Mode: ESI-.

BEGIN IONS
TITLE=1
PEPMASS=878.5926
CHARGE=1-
596.561 8 C37H74NO4-
508.344 23
505.733 9
327.233 100
283.268 88
283.242 29 C21H31-
224.069 11 C7H15NO5P-
168.044 10 C4H11NO4P-
165.938 7
96.929 7
91.977 15
END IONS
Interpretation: Tentatively the lipid PC 40:6 (C48H84NO8P, [M+HCOO]-). Estimated probability 0.56. Retention 644 s. Collision energy 27.5.

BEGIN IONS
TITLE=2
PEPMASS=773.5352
702.597 10
596.577 11
369.851 12
300.859 10
283.265 26 C18H35O2-
279.233 100 C18H31O2-
169.812 10
91.979 28
91.972 26
END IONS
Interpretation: Best ion formula, uncertain: C42H78O10P-. This scan alone may not settle the call. Estimated probability 0.73. Retention 627 s. Collision energy 27.5.

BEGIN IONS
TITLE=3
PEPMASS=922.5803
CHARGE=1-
112.987 100 C4HO4-
91.980 5
91.973 14
END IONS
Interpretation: Probably PS 42:6, C48H82NO10P, as [M+CH3COO]-. This scan alone may not settle the call. Estimated probability 0.73. Retention 644 s. Collision energy 27.5.

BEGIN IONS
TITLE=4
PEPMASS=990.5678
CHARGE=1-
523.917 9
489.437 8
323.066 9
295.736 7
178.875 7
135.166 7
112.987 100 C4HO4-
91.977 34
END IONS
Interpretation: Best ion formula, uncertain: C51H86NNaO14P-. This ion alone may not settle the call. Estimated probability 0.77. Retention 645 s. Collision energy 27.5.

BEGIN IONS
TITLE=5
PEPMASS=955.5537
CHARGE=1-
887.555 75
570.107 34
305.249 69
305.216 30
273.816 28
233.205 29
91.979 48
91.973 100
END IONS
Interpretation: Best ion formula, uncertain: C50H84O15P-. Much of the strong signal is not assigned to this ion. Retention 627 s. Collision energy 27.5.

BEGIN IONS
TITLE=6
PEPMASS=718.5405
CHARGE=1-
255.233 100 C16H31O2-
END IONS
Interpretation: Probably PE 34:0, C39H78NO8P, as [M-H]-. Estimated probability 0.89. Retention 627 s. Collision energy 27.5.

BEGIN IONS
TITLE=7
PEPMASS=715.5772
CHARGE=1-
715.576 100 precursor
380.040 5
314.808 5
290.826 4
168.044 93 C4H11NO4P-
166.970 5
147.838 5
91.977 13
78.960 32 O3P-
END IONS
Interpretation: Probably SM 35:1;O2, C40H81N2O6P, as [M-H]-. Estimated probability 0.88. Retention 627 s. Collision energy 27.5.

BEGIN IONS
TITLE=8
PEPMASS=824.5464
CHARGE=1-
801.062 5
642.535 5 C37H72NO7-
617.029 4
538.318 7 C25H49NO9P-
475.113 5
398.848 4
303.233 100 C20H31O2-
283.264 50 C18H35O2-
91.973 18
END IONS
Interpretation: C45H79NO10P-; most likely C45H80NO10P as [M-H]-. No structure assigned. Likely class: Glycerophospholipids. Estimated probability 0.82. Retention 623 s. Collision energy 27.5.
Ranked candidates for C45H80NO10P [M-H]-: CCCCCC=CCC=CCC=CCC=CCCCC(=O)OC(COC(=O)CCCCCCCCCCCCCCCCC)COP(=O)(O)OCCNCC(=O)O (0.09); CCCCCC=CCC=CCC=CCC=CCCCC(=O)OC(COC(=O)CCCCCCCCCCCCCCCCC)COP(=O)(O)OCCNC(=O)OC (in silico) (0.03); something else (0.88)

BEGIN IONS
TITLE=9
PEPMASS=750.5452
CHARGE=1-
643.417 13
329.766 12
329.248 26 C22H33O2-
303.234 100 C20H31O2-
285.029 12
128.852 12
102.875 12
91.976 48
END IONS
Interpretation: C43H77NO7P-; most likely C43H78NO7P as [M-H]-. No structure assigned. Estimated probability 0.83. Retention 638 s. Collision energy 27.5.

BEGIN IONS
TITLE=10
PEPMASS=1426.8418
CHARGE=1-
1426.843 88 precursor
1119.757 27
971.870 18
660.593 16
306.082 100 C11H16NO9-
205.948 13
186.042 17 C7H8NO5-
158.047 24 C6H8NO4-
115.927 13
END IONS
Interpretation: C69H124N3O27-; most likely C69H125N3O27 as [M-H]-. No structure assigned. Likely class: Sphingolipids. Estimated probability 0.84. Retention 634 s. Collision energy 27.5.
Ranked candidates for C69H125N3O27 [M-H]-: CCCCCCCCCCCCCC=CC(O)C(COC1OC(CO)C(OC2OC(CO)C(OC3OC(CO)C(O)C(O)C3NC(C)=O)C(OC3(C(=O)O)CC(O)C(NC(=O)CO)C(C(O)C(O)CO)O3)C2O)C(O)C1O)NC(=O)CCCCCCCCCCCCCCCCCCC (0.26); something else (0.74)

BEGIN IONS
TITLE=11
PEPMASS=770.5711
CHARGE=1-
281.249 100 C18H33O2-
91.976 7
END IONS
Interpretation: C43H81NO8P-; most likely C43H82NO8P as [M-H]-. No structure assigned. Likely class: Glycerophospholipids. Estimated probability 0.97. Retention 641 s. Collision energy 27.5.
Ranked candidates for C43H82NO8P [M-H]-: PE-NMe2(18:1(11Z)/18:1(9Z)), CCCCCCC=CCCCCCCCCCC(=O)OCC(COP(=O)(O)OCCN(C)C)OC(=O)CCCCCCCC=CCCCCCCCC (0.11); something else (0.89)

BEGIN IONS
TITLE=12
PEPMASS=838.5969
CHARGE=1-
523.376 11 C27H56O7P-
466.328 21 C23H49NO6P-
381.149 9
381.101 12
335.924 9
329.249 100 C22H33O2-
323.779 10
285.259 21 C21H33-
275.734 8
137.863 8
101.077 8
91.978 51
91.972 26
64.989 8 HO4-
END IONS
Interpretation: Tentatively the lipid PC O-38:5 (C46H84NO7P, [M+HCOO]-). Estimated probability 0.56. Retention 651 s. Collision energy 27.5.

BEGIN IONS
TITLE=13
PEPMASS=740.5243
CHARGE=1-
305.250 100 C20H33O2-
277.220 25 C18H29O2-
255.234 39 C16H31O2-
228.133 14
203.042 13
187.108 11
91.979 23
91.973 37
61.036 9
END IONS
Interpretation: C41H75NO8P-; most likely C41H76NO8P as [M-H]-. No structure assigned. Likely class: Glycerophospholipids. Estimated probability 0.96. Retention 638 s. Collision energy 27.5.

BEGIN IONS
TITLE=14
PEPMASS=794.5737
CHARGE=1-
508.343 5 C25H51NO7P-
303.233 100 C20H31O2-
283.264 58 C18H35O2-
281.249 21 C18H33O2-
259.243 11 C19H31-
255.233 6 C16H31O2-
224.069 5 C7H15NO5P-
168.044 6 C4H11NO4P-
END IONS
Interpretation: C45H81NO8P-; most likely C45H82NO8P as [M-H]-. No structure assigned. Likely class: Glycerophospholipids. Estimated probability 0.97. Retention 644 s. Collision energy 27.5.
Ranked candidates for C45H82NO8P [M-H]-: PE-NMe2(18:0/20:4(5Z,8Z,11Z,14Z)), CCCCCC=CCC=CCC=CCC=CCCCC(=O)OC(COC(=O)CCCCCCCCCCCCCCCCC)COP(=O)(O)OCCN(C)C (0.30); PE-NMe2(20:4(8Z,11Z,14Z,17Z)/18:0), CCC=CCC=CCC=CCC=CCCCCCCC(=O)OCC(COP(=O)(O)OCCN(C)C)OC(=O)CCCCCCCCCCCCCCCCC (0.10); something else (0.60)

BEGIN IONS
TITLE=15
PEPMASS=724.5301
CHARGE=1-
494.101 5
462.298 6 C23H45NO6P-
444.287 6 C23H43NO5P-
438.297 7 C21H45NO6P-
303.233 45 C20H31O2-
281.250 10 C18H33O2-
279.233 100 C18H31O2-
259.242 7
159.828 4
93.936 5
91.975 20
84.086 4
END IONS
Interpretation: C41H75NO7P-; most likely C41H76NO7P as [M-H]-. No structure assigned. Likely class: Glycerophospholipids. Estimated probability 0.91. Retention 637 s. Collision energy 27.5.

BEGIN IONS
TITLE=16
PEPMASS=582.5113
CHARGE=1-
536.505 76 C34H66NO3- loss of CH2O2
389.783 26
362.279 24
316.186 29
134.955 24
91.976 100
END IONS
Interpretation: Best ion formula, uncertain: C35H68NO5-. Likely class: Sphingolipids. Estimated probability 0.86. Retention 627 s. Collision energy 27.5.

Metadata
Acquired on: Thermo Q Exactive Orbitrap
Run type: pooled QC
This injection: material: Blood (plasma); chromatography: Reversed phase; Thermo Acclaim C30 (150 x 2.1mm,3um)
Dataset: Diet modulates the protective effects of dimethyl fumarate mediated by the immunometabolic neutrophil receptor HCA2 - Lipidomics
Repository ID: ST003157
